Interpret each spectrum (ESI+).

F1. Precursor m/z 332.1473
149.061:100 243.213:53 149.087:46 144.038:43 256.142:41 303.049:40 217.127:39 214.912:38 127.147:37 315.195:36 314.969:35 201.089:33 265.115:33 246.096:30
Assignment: Best ion formula, uncertain: C18H22NO5+. This scan alone may not settle the call. Some main peaks are unassigned, so the spectrum may be mixed. Retention 1.3 min.

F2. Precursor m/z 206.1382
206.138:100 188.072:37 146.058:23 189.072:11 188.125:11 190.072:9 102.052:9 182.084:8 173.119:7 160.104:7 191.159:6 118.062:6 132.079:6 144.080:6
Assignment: Composition C9H20NO4+; not identified further. This scan alone may not settle the call. Retention 1.0 min.

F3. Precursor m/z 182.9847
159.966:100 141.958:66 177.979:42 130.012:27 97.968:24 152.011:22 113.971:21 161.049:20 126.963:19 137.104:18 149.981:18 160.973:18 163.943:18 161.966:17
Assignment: Likely inorganic or metal-containing ion. This scan alone may not settle the call. Estimated probability 0.78. Retention 1.7 min.

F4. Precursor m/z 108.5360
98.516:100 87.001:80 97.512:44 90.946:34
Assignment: Likely inorganic or metal-containing ion. This scan alone may not settle the call. Estimated probability 0.78. Retention 1.2 min.

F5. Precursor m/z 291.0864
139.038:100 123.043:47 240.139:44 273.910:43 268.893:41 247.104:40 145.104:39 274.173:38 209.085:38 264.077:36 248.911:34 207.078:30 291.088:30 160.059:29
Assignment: Best ion formula, uncertain: C15H15O6+. Some main peaks are unassigned, so the spectrum may be mixed. Retention 2.0 min.

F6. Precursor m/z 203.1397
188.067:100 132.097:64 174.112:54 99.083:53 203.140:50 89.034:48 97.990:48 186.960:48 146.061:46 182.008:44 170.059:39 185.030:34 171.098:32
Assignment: Composition C9H19N2O3+; not identified further. This scan alone may not settle the call. Some main peaks are unassigned, so the spectrum may be mixed. Retention 1.0 min.

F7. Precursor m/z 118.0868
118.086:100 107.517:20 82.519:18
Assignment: Composition C5H12NO2+; not identified further. This scan alone may not settle the call. Retention 1.1 min.

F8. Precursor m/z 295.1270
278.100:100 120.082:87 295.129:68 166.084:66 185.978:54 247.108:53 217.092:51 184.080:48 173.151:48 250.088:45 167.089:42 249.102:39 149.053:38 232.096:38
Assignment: Composition C14H19N2O5+; not identified further. This scan alone may not settle the call. Some main peaks are unassigned, so the spectrum may be mixed. Retention 2.1 min.

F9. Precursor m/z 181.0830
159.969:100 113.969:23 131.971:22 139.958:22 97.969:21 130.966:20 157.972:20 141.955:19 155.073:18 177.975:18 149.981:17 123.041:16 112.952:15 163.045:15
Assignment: Best ion formula, uncertain: C8H14NaO3+. This ion alone may not settle the call. Some main peaks are unassigned, so the spectrum may be mixed. Retention 1.6 min.

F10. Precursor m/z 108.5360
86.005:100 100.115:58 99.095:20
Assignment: Likely inorganic or metal-containing ion. This scan alone may not settle the call. Estimated probability 0.76. Retention 1.4 min.

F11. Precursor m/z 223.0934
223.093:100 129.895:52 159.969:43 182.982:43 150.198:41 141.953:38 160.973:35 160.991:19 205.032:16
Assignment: Best ion formula, uncertain: C10H16NaO4+. This ion alone may not settle the call. Some main peaks are unassigned, so the spectrum may be mixed. Retention 2.1 min.

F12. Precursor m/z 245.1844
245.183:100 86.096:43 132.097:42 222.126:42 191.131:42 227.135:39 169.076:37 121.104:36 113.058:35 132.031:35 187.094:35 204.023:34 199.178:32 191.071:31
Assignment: Precursor loses CH2O2 to 199.178. By mass alone: 86.096 C5H12N+. Retention 2.1 min.

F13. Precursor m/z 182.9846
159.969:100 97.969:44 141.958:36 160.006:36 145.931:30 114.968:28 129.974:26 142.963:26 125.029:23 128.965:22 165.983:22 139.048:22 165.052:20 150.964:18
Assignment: Likely inorganic or metal-containing ion. This scan alone may not settle the call. Estimated probability 0.78. Retention 1.0 min.

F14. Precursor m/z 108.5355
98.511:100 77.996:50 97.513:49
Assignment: Likely inorganic or metal-containing ion. This scan alone may not settle the call. Estimated probability 0.76. Retention 1.3 min.

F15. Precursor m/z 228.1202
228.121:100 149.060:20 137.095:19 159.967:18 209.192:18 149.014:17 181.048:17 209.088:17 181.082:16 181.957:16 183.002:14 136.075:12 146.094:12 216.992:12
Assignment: Composition C9H19NNaO4+; not identified further. This ion alone may not settle the call. Retention 0.9 min.

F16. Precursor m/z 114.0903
114.093:100[C6H12NO+ precursor] 79.053:47[C6H7+] 103.470:5
Assignment: Composition C6H12NO+; not identified further. This scan alone may not settle the call. Estimated probability 0.98. Retention 1.0 min.

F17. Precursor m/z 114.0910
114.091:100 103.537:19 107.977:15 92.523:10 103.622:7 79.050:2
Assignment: Best ion formula, uncertain: C6H12NO+. This scan alone may not settle the call. Retention 1.3 min.

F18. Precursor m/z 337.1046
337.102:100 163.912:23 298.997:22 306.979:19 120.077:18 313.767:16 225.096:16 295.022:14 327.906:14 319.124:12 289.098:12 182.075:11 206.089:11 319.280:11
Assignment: Best ion formula, uncertain: C18H18NaO5+. This ion alone may not settle the call. Some main peaks are unassigned, so the spectrum may be mixed. Retention 1.7 min.

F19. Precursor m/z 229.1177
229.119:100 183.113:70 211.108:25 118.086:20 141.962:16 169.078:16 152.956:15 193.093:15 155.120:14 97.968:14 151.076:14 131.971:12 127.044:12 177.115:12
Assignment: Best ion formula, uncertain: C10H17N2O4+. Retention 1.7 min.

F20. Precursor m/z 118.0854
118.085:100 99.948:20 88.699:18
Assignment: Composition C5H12NO2+; not identified further. This scan alone may not settle the call. Retention 1.8 min.

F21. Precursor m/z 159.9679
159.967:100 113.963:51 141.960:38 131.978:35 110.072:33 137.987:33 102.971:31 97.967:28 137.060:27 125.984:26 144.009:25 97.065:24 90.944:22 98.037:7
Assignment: Likely inorganic or metal-containing ion. This scan alone may not settle the call. Estimated probability 0.71. Retention 1.7 min.

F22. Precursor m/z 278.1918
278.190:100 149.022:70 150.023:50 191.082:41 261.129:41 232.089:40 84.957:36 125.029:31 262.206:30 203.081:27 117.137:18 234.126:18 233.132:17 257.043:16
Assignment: Best ion formula, uncertain: C20H24N+. This scan alone may not settle the call. Some main peaks are unassigned, so the spectrum may be mixed. Retention 1.1 min.

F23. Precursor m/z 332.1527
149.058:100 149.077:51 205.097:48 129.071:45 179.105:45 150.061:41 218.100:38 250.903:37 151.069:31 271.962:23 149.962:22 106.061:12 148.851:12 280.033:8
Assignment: Composition C18H22NO5+; not identified further. This scan alone may not settle the call. Some main peaks are unassigned, so the spectrum may be mixed. Retention 1.4 min.

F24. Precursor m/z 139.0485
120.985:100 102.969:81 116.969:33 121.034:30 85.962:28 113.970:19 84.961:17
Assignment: Likely inorganic or metal-containing ion. This scan alone may not settle the call. Estimated probability 0.59. Retention 1.0 min.

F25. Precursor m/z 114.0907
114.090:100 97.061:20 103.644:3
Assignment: Composition C6H12NO+; not identified further. This scan alone may not settle the call. Retention 1.9 min.

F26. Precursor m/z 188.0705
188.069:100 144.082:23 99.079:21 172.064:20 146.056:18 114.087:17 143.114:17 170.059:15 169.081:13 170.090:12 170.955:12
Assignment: Best ion formula, uncertain: C11H10NO2+. Retention 1.0 min.

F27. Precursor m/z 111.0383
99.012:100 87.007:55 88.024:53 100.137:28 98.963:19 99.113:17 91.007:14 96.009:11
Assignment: No confident match or formula. Retention 1.3 min.

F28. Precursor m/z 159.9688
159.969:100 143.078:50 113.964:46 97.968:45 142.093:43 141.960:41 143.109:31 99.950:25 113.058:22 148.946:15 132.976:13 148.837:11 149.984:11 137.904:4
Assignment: Best ion formula, uncertain: C4H2NO4S+. This scan alone may not settle the call. Retention 0.9 min.

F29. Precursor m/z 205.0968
188.071:100[C11H10NO2+] 146.059:26[C9H8NO+] 205.097:25[C11H13N2O2+ precursor] 189.074:17 159.090:8[C10H11N2+ tryptophan immonium] 144.081:5[C10H10N+] 143.073:4 118.064:4 147.063:4 146.090:2
Assignment: Likely Tryptophan, NC(Cc1c[nH]c2ccccc12)C(=O)O (C11H12N2O2, [M+H]+). Class: Indoles and derivatives. Estimated probability 0.83. Retention 1.3 min.
Candidates for C11H12N2O2 [M+H]+, with the chance of each: 0.83 Tryptophan, NC(Cc1c[nH]c2ccccc12)C(=O)O; 0.17 other

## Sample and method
Sample origin: Homo sapiens
MS platform: maXis
Material: skin swab, Arm
Clinical group: healthy
Treatment: personal products resumed
Time: week 9
Method: C18 positive ESI, maXis Q-TOF
Project: BP-Microbiome Skin samples 12 volunteers
